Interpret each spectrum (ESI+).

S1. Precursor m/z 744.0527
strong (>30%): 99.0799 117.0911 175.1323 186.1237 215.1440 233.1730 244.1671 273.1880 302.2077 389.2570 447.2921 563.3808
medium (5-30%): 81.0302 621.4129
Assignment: Small ions: 117.0911 C6H13O2+. Eluted at 8.4 min.

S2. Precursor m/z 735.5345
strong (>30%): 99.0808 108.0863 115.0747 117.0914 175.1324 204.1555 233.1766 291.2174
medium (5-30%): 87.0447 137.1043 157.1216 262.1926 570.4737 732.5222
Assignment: Small ions: 117.0914 C6H13O2+, 99.0808 C6H11O+, 87.0447 C4H7O2+. Eluted at 8.4 min.

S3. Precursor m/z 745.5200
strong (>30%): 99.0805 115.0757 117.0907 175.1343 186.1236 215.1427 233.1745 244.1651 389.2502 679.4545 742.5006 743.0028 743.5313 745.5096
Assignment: Small ions: 115.0757 C6H11O2+, 99.0805 C6H11O+. Eluted at 8.5 min.

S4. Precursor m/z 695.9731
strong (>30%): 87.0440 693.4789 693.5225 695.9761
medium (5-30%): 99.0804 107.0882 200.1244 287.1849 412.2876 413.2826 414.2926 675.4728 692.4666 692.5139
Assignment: Small ions: 99.0804 C6H11O+, 87.0440 C4H7O2+. Eluted at 8.5 min.

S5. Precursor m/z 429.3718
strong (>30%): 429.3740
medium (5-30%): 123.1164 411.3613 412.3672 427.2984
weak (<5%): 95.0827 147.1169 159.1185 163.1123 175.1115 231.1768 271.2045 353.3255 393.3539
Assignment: Composition C29H49O2+; not identified further. Eluted at 8.5 min.

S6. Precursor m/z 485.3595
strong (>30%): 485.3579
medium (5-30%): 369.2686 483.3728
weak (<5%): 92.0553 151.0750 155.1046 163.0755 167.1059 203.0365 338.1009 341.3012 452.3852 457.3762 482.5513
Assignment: Ion formula probably C29H50NaO4+. This ion alone may not settle the call. Eluted at 8.5 min.

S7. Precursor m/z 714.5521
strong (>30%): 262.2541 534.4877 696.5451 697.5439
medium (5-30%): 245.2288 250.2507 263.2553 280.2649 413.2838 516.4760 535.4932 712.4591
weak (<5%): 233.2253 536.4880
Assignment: Composition C40H76NO9+; not identified further. This scan alone may not settle the call. Eluted at 8.5 min.

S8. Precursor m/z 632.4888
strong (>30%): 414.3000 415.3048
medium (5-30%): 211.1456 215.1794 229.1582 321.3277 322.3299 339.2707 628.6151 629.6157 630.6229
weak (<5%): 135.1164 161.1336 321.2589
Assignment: Tentatively CCCCCCCCCCCC(=O)OC1CCC2(C)C(CCC3C2CC(O)C2(C)C(C(C)CCC(=O)NCC(=O)O)CCC32)C1 or a related isomer (C38H65NO6, [M+H]+). Eluted at 8.5 min.
Ranked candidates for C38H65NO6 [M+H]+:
- CCCCCCCCCCCC(=O)OC1CCC2(C)C(CCC3C2CC(O)C2(C)C(C(C)CCC(=O)NCC(=O)O)CCC32)C1: 0.35
- CCCCCCCCCCCC(=O)OC1CCC2(C)C(C1)CC(O)C1C2CCC2(C)C(C(C)CCC(=O)NCC(=O)O)CCC12 (in silico): 0.03
- not listed: 0.62
Peak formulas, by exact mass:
- 135.1164 C10H15+
- 215.1794 C16H23+
- 229.1582 C16H21O+
- 321.2589 C24H33+
- 414.3000 C26H40NO3+

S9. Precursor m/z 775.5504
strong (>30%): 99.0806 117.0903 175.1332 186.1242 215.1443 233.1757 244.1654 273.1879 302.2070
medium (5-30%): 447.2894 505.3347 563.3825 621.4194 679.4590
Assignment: Small ions: 99.0806 C6H11O+. Eluted at 8.6 min.

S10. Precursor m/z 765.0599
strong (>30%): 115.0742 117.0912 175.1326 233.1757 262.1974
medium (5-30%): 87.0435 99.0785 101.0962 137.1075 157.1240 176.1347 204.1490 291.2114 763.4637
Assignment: Small ions: 137.1075 C8H13N2+, 117.0912 C6H13O2+, 101.0962 C6H13O+, 87.0435 C4H7O2+. Eluted at 8.6 min.

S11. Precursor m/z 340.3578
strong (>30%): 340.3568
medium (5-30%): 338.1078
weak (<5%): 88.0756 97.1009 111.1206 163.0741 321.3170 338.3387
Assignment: Ion formula probably C22H46NO+. Eluted at 8.6 min.

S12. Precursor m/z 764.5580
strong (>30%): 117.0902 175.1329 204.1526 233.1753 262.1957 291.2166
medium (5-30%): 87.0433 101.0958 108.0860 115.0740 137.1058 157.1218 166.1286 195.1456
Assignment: Tentatively the lipid PC 36:4 (C44H80NO8P, [M+H-H2O]+). This scan alone may not settle the call. Eluted at 8.6 min.
Peak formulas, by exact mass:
- 87.0433 C4H7O2+
- 101.0958 C6H13O+
- 117.0902 C6H13O2+
- 157.1218 C9H17O2+
- 175.1329 C9H19O3+
- 233.1753 C12H25O4+

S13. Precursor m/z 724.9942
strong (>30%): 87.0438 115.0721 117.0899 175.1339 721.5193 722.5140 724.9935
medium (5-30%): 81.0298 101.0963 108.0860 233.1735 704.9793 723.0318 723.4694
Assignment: Small ions: 101.0963 C6H13O+, 87.0438 C4H7O2+. Eluted at 8.6 min.

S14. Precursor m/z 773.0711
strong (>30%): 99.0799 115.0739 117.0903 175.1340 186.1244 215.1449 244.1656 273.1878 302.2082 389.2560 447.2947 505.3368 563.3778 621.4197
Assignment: Unknown. Eluted at 8.6 min.

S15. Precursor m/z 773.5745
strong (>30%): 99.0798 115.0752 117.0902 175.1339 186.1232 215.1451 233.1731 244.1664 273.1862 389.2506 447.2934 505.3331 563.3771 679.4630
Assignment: Unknown. Eluted at 8.6 min.

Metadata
Sample origin: Homo sapiens
Mass spectrometer: maXis
Material: feces
Study: Danone fermentation study
Repository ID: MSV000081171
